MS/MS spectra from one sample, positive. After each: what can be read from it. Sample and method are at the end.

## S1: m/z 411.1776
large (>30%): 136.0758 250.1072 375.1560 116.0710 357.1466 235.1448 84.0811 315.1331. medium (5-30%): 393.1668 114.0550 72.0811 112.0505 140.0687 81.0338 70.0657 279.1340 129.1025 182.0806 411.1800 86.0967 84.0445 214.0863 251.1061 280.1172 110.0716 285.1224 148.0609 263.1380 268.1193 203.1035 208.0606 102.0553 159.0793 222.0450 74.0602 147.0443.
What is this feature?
Precursor loses H2O to 393.1668, 2 H2O to 375.1560, 3 H2O to 357.1466, C6H8O6 to 235.1448. Assigned ions: 375.1560 C19H23N2O6+, 250.1072 C13H16NO4+, 136.0758 C8H10NO+. Likely formula C19H26N2O8 ([M+H]+, ion C19H27N2O8+). Estimated probability 0.72. tR 0.7 min.
Possible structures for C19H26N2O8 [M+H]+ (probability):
- O=C(O)C1CCCN1C(=O)C(Cc1ccc(O)cc1)NCC1(O)OCC(O)C1O (in silico), p=17%
- none of these, p=83%

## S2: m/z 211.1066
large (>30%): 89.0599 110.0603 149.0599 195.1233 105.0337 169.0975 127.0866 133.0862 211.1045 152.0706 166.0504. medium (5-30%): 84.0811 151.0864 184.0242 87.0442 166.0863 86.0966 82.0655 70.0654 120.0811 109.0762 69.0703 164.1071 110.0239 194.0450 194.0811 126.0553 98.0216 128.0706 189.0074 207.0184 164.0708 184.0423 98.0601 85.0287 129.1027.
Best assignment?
Precursor loses NH3 to 194.0811, CH3NO to 166.0863, C2H4O2 to 151.0864. Fragments: 110.0603 C6H8NO+, 105.0337 C7H5O+, 89.0599 C4H9O2+. Tentative composition C8H16N2NaO3+. Estimated probability 0.59. tR 0.6 min.

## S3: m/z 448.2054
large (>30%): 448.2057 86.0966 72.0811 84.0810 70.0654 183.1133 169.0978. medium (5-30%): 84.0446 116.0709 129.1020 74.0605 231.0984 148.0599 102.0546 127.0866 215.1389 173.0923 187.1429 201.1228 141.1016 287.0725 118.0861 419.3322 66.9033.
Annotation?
Low-mass fragments fit 116.0709 C5H10NO2+, 102.0546 C4H8NO2+, 86.0966 C5H12N+, 84.0810 C5H10N+, 84.0446 C4H6NO+, 74.0605 C3H8NO+, 72.0811 C4H10N+, 70.0654 C4H8N+. tR 0.7 min.

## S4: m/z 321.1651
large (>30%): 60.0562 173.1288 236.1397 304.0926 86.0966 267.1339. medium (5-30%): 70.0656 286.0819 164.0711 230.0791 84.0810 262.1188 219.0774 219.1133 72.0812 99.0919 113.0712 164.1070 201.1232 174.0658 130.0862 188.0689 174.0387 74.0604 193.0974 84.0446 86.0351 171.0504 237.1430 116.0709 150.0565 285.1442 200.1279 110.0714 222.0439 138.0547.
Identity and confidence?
Precursor loses 3 H2O to 267.1339. Likely formula C13H24N2O7 ([M+H]+, ion C13H25N2O7+). A better scan would help confirm this. Estimated probability 0.75. tR 0.5 min.

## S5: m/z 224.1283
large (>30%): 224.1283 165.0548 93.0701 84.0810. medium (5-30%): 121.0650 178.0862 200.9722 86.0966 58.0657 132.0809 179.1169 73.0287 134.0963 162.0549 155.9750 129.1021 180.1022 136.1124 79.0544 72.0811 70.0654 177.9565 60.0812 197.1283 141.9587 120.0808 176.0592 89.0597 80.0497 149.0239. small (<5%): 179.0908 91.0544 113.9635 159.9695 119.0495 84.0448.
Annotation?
Precursor loses C2H6O to 178.0862, C3H9N to 165.0548. Tentative composition C12H18NO3+. Estimated probability 0.80. tR 0.6 min.

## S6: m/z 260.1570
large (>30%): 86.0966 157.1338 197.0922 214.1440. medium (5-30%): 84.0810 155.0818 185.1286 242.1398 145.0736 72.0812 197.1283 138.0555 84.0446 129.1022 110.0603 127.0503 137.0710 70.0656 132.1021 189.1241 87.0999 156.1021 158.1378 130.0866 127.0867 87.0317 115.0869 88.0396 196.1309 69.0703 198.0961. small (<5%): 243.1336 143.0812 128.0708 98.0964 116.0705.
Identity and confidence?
Low-mass fragments fit 86.0966 C5H12N+, 72.0812 C4H10N+. tR 0.5 min.

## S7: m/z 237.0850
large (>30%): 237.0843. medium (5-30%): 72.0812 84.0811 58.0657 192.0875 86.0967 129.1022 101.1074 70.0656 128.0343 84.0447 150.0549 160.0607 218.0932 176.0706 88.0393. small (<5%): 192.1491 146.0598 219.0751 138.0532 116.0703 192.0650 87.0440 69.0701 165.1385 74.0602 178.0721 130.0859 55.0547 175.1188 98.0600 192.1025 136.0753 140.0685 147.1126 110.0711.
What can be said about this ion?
Precursor loses H2O to 219.0751. Assigned ions: 86.0967 C5H12N+, 84.0811 C5H10N+, 72.0812 C4H10N+, 58.0657 C3H8N+. Tentative composition C9H14N2NaO4+. Estimated probability 0.70. tR 0.5 min.

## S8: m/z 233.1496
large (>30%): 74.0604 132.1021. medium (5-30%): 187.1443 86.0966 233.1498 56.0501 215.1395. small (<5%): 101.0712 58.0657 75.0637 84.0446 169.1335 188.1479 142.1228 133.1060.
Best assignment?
Precursor loses CH2O2 to 187.1443. Fragment formulas: 132.1021 C6H14NO2+, 74.0604 C3H8NO+. Likely formula C10H20N2O4 ([M+H]+, ion C10H21N2O4+). Estimated probability 0.99. tR 0.6 min.
Possible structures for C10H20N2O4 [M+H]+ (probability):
- Threonylleucine, CC(C)CC(NC(=O)C(N)C(C)O)C(=O)O, p=30%
- Thr-Ile, CCC(C)C(NC(=O)C(N)C(C)O)C(=O)O, p=10%
- none of these, p=60%

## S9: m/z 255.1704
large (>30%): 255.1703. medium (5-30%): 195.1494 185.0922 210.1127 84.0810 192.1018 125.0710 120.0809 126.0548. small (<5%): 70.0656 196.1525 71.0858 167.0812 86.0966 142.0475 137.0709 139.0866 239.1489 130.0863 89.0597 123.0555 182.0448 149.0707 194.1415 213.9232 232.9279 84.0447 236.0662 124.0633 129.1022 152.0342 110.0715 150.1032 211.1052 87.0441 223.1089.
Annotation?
Precursor loses C2H7N to 210.1127, C2H4O2 to 195.1494. Tentative composition C13H23N2O3+. Another ion of the same compound would help confirm this. Estimated probability 0.60. tR 0.6 min.

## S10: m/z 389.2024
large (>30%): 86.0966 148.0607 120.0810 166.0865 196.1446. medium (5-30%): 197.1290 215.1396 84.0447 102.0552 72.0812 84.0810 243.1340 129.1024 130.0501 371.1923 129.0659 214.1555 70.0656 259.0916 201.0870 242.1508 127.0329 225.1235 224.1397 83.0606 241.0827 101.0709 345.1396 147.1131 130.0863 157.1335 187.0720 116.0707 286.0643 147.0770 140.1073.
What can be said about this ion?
Precursor loses H2O to 371.1923. Fragment formulas: 166.0865 C9H12NO2+, 148.0607 C5H10NO4+, 120.0810 C8H10N+, 86.0966 C5H12N+. Tentatively Leu-Glu-Gln, CC(C)CC(N)C(=O)NC(CCC(=O)O)C(=O)NC(CCC(N)=O)C(=O)O or a related isomer (C16H28N4O7, [M+H]+). Estimated probability 0.51. tR 0.5 min.

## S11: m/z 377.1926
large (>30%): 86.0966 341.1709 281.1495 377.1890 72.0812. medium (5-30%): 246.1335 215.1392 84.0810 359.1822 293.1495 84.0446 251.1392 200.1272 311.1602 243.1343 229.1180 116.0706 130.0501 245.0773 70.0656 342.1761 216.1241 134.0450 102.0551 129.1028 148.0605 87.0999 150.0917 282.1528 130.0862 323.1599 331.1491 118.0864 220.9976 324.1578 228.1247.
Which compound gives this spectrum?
Precursor loses H2O to 359.1822, 2 H2O to 341.1709, C6H10O5 to 215.1392. Tentative composition C16H29N2O8+. A better scan would help confirm this. Estimated probability 0.70. tR 0.5 min.

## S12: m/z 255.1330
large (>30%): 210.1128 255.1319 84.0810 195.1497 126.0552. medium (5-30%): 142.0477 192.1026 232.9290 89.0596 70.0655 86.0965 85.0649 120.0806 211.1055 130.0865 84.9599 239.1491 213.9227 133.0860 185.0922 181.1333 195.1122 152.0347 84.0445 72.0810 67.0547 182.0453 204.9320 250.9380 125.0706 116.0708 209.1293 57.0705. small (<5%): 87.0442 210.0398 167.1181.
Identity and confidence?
Precursor loses CH3NO to 210.1128, C2H4O2 to 195.1122, C2H2O3 to 181.1333. Likely formula C10H20N2O4 ([M+Na]+, ion C10H20N2NaO4+). A better scan would help confirm this. Estimated probability 0.83. tR 0.6 min.

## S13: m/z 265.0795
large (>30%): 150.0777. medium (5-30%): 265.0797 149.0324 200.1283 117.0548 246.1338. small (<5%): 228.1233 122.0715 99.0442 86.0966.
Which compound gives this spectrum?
[M+Na]+ of C10H14N2O5, probably Thymidine, Cc1cn(C2CC(O)C(CO)O2)c(=O)[nH]c1=O. Estimated probability 0.71. tR 0.6 min.
Possible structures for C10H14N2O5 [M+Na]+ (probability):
- Thymidine, Cc1cn(C2CC(O)C(CO)O2)c(=O)[nH]c1=O, p=71%
- CC=C1C(=O)NC(=O)N1C1CC(O)C(CO)O1, p=4%
- CC(=O)C1=NC(=O)N(C2CC(O)C(CO)O2)C1, p=4%
- none of these, p=21%

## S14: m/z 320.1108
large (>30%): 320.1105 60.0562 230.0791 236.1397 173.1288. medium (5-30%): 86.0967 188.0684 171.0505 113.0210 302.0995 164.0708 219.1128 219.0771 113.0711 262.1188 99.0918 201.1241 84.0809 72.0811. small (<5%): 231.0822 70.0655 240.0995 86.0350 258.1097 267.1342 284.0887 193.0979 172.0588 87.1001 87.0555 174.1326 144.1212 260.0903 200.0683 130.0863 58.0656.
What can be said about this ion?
Precursor loses H2O to 302.0995, C5H8O4 to 188.0684. Fragment formulas: 302.0995 C14H17NNaO5+, 230.0791 C11H13NNaO3+, 188.0684 C9H11NNaO2+, 164.0708 C9H10NO2+, 113.0210 C3H6NaO3+, 86.0967 C5H12N+. Tentative composition C14H19NNaO6+. Estimated probability 0.50. tR 0.6 min.
Possible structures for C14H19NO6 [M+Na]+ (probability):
- O=C(O)C(Cc1ccccc1)NCC(=O)C(O)C(O)CO, p=30%
- none of these, p=70%

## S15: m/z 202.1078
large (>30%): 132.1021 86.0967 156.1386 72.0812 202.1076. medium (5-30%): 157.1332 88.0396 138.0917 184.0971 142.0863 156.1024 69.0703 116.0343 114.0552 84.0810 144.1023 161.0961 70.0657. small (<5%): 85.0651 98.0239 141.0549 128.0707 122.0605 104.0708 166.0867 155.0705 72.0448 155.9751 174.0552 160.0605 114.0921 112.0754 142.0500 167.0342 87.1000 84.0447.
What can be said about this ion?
Precursor loses H2O to 184.0971, CH2O2 + H2O to 138.0917. Fragments: 184.0971 C9H14NO3+, 138.0917 C8H12NO+, 132.1021 C6H14NO2+, 88.0396 C3H6NO2+, 86.0967 C5H12N+, 72.0812 C4H10N+. Likely formula C9H15NO4 ([M+H]+, ion C9H16NO4+). Estimated probability 0.73. tR 0.6 min.

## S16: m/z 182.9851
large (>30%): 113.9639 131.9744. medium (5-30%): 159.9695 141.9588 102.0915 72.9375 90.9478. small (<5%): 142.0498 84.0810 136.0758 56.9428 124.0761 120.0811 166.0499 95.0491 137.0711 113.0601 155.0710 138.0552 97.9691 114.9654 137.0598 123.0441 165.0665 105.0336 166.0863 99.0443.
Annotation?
Likely inorganic or metal-containing ion. Estimated probability 0.80. tR 0.6 min.

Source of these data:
Organism: Mus musculus
MS platform: Q Exactive
Method: C18 UHPLC, Q Exactive, positive mode
Strain: C57BL/6N
Material: feces
Study: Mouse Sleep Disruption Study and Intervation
